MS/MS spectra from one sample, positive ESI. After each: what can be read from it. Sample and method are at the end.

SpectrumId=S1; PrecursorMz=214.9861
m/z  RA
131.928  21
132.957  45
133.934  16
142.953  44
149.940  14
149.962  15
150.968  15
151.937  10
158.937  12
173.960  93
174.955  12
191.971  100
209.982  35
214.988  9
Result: Reads as inorganic or metal-containing ion. (p = 0.80). RT = 806 s

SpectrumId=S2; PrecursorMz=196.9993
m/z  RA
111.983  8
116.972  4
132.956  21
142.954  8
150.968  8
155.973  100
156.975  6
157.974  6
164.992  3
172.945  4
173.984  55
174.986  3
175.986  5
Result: Reads as inorganic or metal-containing ion. (p = 0.80). RT = 808 s

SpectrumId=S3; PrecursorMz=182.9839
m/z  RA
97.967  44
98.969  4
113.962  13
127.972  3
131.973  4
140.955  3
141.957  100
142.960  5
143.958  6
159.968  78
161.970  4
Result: Reads as inorganic or metal-containing ion. (p = 0.80). RT = 808 s

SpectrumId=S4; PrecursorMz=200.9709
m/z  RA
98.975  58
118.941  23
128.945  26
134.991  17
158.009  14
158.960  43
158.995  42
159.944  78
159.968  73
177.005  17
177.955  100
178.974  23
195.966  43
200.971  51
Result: Reads as inorganic or metal-containing ion. (p = 0.80). RT = 809 s

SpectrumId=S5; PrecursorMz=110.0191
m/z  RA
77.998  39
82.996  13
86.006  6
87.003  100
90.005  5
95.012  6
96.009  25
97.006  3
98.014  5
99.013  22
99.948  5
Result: Probably not a sample metabolite as such: magnesium adduct ion, MgC2H7O2Na+. (p = 0.81). RT = 812 s

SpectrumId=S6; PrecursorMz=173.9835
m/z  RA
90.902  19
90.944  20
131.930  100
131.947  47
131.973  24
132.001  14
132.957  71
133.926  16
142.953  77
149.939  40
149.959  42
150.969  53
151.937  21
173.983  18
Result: Reads as inorganic or metal-containing ion. (p = 0.80). RT = 812 s

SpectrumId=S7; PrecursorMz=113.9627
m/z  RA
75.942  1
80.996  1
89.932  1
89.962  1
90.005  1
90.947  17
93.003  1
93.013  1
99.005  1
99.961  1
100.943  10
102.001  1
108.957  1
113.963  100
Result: Reads as inorganic or metal-containing ion. (p = 0.80). RT = 816 s

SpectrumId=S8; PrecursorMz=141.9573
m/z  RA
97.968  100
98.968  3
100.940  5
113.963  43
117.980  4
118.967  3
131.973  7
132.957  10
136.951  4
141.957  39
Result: Reads as inorganic or metal-containing ion. (p = 0.80). RT = 818 s

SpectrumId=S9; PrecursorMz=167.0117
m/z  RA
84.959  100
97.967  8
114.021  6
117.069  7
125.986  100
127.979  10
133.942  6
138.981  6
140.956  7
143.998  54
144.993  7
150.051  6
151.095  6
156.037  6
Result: Probably not a sample metabolite as such: calcium adduct ion, CaC5H7N2O2+. (p = 0.87). RT = 823 s

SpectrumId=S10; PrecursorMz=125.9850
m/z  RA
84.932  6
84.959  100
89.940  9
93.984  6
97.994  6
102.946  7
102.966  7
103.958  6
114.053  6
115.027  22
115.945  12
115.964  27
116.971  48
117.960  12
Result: Reads as inorganic or metal-containing ion. (p = 0.80). RT = 823 s

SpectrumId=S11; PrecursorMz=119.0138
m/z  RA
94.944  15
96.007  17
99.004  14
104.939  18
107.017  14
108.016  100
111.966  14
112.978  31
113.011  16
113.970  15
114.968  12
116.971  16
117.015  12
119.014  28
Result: Not annotated. RT = 824 s

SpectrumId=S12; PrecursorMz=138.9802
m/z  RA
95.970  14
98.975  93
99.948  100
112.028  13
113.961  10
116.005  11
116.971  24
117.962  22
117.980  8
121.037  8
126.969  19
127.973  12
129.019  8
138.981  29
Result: Reads as inorganic or metal-containing ion. (p = 0.65). RT = 824 s

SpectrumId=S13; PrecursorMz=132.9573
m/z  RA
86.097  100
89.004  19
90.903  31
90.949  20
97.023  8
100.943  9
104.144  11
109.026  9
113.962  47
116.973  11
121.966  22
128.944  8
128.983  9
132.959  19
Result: Probably not a sample metabolite as such: iron adduct ion, FeC2H5O3+. (p = 0.97). RT = 826 s

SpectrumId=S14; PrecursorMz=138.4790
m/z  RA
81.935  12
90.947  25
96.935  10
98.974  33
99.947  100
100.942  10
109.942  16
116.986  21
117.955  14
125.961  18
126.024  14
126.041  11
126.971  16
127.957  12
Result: Reads as inorganic or metal-containing ion. (p = 0.80). RT = 827 s

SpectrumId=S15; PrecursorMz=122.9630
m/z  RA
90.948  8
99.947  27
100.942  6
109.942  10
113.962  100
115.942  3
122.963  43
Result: Reads as inorganic or metal-containing ion. (p = 0.80). RT = 827 s

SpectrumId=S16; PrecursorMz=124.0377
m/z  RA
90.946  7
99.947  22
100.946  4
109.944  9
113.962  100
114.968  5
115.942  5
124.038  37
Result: Reads as inorganic or metal-containing ion. (p = 0.80). RT = 827 s

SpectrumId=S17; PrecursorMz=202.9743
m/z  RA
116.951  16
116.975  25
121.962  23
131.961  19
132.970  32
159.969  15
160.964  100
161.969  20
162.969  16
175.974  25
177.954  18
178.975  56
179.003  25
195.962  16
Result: Reads as inorganic or metal-containing ion. (p = 0.65). RT = 828 s

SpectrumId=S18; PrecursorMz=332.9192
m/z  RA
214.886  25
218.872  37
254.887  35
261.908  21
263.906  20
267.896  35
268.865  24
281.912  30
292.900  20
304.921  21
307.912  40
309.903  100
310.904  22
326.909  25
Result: Reads as inorganic or metal-containing ion. (p = 0.65). RT = 829 s

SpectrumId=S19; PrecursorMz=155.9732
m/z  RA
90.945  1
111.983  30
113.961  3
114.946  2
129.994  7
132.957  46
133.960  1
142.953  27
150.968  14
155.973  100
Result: Reads as inorganic or metal-containing ion. (p = 0.80). RT = 834 s

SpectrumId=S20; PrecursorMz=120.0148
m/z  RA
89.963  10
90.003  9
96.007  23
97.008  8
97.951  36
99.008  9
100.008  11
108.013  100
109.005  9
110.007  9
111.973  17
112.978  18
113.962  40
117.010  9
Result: Precursor loses HF to 100.008. RT = 836 s

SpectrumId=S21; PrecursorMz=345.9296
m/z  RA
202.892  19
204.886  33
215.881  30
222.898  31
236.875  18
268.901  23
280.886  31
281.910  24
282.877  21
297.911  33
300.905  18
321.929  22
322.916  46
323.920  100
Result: Reads as inorganic or metal-containing ion. (p = 0.65). RT = 836 s

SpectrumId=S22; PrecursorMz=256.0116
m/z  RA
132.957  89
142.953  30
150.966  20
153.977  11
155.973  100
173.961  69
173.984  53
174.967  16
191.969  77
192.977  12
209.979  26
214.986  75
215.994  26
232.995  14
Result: Reads as inorganic or metal-containing ion. (p = 0.80). RT = 836 s

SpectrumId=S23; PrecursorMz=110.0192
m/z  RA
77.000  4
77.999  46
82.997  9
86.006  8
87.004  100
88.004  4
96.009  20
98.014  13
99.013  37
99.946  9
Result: Probably not a sample metabolite as such: magnesium adduct ion, MgC2H7O2Na+. (p = 0.81). RT = 842 s

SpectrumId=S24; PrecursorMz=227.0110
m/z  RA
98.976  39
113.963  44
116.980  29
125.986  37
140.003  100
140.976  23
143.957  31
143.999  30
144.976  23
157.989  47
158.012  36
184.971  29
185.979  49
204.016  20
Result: Reads as inorganic or metal-containing ion. (p = 0.65). RT = 842 s

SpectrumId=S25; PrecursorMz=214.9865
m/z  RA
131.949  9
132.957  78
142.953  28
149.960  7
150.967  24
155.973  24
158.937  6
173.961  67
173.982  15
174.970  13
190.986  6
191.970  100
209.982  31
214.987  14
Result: Reads as inorganic or metal-containing ion. (p = 0.80). RT = 848 s

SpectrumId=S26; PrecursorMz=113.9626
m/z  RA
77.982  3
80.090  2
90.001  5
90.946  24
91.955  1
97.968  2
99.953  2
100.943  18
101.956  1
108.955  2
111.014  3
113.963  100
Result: Probably not a sample metabolite as such: iron adduct ion, FeC2H4NO+. A better scan would help confirm this. (p = 0.93). RT = 848 s

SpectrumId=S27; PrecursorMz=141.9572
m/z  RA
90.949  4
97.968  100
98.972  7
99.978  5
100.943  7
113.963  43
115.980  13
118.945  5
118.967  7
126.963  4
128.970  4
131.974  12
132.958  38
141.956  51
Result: Reads as inorganic or metal-containing ion. (p = 0.80). RT = 850 s

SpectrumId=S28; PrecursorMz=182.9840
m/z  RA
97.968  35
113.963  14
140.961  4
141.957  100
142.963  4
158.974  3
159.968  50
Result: Reads as inorganic or metal-containing ion. (p = 0.80). RT = 851 s

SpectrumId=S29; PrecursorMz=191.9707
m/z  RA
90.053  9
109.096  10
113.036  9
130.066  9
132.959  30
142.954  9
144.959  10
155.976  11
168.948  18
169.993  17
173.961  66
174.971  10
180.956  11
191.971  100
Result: Reads as inorganic or metal-containing ion. (p = 0.65). RT = 856 s

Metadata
Species: Mus musculus
MS platform: maXis
Data set: CalTech murine model autism study
